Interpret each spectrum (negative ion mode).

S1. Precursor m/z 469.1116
strong: 59.0138 [C2H3O2-],71.0138 [C3H3O2-],89.0245 [C3H5O3-],293.0881 [C11H17O9-],433.1348 [C18H25O12- loss of HCl],469.1110 [precursor]. medium: 61.9882,82.9544 [ClO3-],97.0296 [C5H5O2-],99.0087 [C4H3O3-],101.0245 [C4H5O3-],115.0401 [C5H7O3-],125.0245 [C6H5O3-],126.9041,127.0014,131.0352 [C5H7O4-],135.0454 [C8H7O2-],149.0450 [C5H9O5-],191.0559 [C7H11O6-],233.0665 [C9H13O7-]. weak: 53.9934,55.9807,73.0294 [C3H5O2-],85.0293 [C4H5O2-],96.9599,105.0464,113.0250 [C5H5O3-],116.9280.
-> [M+Cl]- of C18H26O12; a weak lead is COc1cc(OC2OC(COC3OCC(O)(CO)C3O)C(O)C(O)C2O)ccc1O or something close to it. Class: Organooxygen compounds. Energy setting: 27.5.
Ranked candidates for C18H26O12 [M+Cl]-: COc1cc(OC2OC(COC3OCC(O)(CO)C3O)C(O)C(O)C2O)ccc1O, p=0.13 | COc1cc(OC2OC(COC3OCC(O)C(O)C3O)C(O)C(O)C2O)ccc1O, p=0.08 | COc1cc(O)cc(OC2OC(COC3OCC(O)(CO)C3O)C(O)C(O)C2O)c1, p=0.03 | not listed, p=0.76

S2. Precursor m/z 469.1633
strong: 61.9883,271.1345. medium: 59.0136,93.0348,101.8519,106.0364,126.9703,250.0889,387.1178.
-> Best ion formula, uncertain: C23H30ClO8-. Energy setting: 27.5.

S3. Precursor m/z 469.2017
strong: 281.1181 [C18H17O3-]. medium: 160.8421,175.0401 [C10H7O3-],189.0556 [C11H9O3-],190.0634,266.0945,469.2017 [precursor]. weak: 135.0452 [C8H7O2-],203.0349,204.0427,226.0997,227.1068,241.0872,269.0704,282.1211,434.0726.
-> Best ion formula, uncertain: C30H29O5-. Energy setting: 27.5.

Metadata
Organism listed for the study: Stemona japonica
Instrument: Q Exactive
Dataset: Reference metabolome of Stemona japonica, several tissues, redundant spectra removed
